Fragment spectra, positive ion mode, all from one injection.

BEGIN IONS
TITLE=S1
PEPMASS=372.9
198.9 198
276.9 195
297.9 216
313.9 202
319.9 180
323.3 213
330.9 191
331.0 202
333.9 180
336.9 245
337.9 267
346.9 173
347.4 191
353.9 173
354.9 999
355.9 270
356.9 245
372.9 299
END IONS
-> Reads as inorganic or metal-containing ion. tR 388 s.

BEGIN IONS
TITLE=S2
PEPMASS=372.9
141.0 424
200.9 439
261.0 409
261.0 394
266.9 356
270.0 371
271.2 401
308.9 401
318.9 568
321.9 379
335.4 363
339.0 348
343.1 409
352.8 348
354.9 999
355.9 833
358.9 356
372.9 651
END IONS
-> Reads as inorganic or metal-containing ion. tR 458 s.

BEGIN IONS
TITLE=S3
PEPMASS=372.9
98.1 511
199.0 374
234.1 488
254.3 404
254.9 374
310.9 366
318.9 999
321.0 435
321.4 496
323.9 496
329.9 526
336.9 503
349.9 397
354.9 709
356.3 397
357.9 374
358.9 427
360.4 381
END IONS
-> Reads as inorganic or metal-containing ion. tR 601 s.

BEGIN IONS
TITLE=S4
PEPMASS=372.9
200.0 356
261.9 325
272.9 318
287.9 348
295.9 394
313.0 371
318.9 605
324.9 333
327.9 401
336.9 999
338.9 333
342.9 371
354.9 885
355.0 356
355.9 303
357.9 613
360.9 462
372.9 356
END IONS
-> Reads as inorganic or metal-containing ion. tR 395 s.

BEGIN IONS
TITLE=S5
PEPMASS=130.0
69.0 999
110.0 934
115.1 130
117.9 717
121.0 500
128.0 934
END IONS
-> Reads as inorganic or metal-containing ion. tR 593 s.

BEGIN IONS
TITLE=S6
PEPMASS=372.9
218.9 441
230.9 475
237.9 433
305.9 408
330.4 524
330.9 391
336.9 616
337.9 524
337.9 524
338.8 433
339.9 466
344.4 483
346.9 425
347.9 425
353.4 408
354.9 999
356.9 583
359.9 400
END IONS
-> Reads as inorganic or metal-containing ion. tR 400 s.

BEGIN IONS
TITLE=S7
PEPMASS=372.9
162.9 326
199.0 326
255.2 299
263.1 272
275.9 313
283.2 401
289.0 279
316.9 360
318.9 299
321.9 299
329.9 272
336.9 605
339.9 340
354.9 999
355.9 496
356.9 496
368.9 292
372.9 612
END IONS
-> Reads as inorganic or metal-containing ion. tR 447 s.

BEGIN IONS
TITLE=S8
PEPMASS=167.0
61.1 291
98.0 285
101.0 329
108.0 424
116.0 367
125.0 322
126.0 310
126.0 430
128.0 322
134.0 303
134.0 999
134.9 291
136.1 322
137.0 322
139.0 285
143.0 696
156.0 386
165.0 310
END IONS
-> Reads as inorganic or metal-containing ion. tR 452 s.

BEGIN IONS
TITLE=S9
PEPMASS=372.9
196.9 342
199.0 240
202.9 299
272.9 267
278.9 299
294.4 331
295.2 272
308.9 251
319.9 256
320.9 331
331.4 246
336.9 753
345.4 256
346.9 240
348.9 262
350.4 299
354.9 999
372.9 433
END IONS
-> Reads as inorganic or metal-containing ion. tR 647 s.

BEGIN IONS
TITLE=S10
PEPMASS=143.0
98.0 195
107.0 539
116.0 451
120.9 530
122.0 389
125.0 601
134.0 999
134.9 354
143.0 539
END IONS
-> Reads as inorganic or metal-containing ion. tR 429 s.

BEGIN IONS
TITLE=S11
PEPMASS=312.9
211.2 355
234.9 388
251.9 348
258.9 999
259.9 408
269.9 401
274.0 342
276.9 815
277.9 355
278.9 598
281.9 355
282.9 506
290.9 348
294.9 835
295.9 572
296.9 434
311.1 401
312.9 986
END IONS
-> Reads as inorganic or metal-containing ion. tR 585 s.

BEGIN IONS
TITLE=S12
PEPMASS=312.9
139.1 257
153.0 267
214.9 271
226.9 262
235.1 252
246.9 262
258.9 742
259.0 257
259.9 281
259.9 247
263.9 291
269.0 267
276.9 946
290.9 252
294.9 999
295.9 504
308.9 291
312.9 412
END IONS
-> Reads as inorganic or metal-containing ion. tR 489 s.

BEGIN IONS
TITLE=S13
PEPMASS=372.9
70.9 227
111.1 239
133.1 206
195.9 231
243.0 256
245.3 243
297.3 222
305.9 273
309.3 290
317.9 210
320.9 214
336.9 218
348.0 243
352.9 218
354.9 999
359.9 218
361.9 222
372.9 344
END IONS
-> Reads as inorganic or metal-containing ion. tR 448 s.

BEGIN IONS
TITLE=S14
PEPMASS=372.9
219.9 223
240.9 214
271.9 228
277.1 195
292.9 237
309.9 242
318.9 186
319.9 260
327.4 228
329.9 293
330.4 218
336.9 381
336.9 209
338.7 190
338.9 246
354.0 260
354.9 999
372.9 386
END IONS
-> Reads as inorganic or metal-containing ion. tR 632 s.

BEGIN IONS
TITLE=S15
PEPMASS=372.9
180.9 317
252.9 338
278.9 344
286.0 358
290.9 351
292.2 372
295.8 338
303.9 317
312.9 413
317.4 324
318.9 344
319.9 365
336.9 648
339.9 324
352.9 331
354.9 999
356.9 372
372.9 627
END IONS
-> Reads as inorganic or metal-containing ion. tR 445 s.

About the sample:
Organism or sample type: Mus musculus
MS platform: maXis
Study design: Mass spectrometry of mouse samples from a maternal immune stimulation model of autism. Samples cover feces, intestine, cecum, brain and serum, plus plant feed and control runs.
Material: serum
Title: Autism MIA mouse model 20140808
Repository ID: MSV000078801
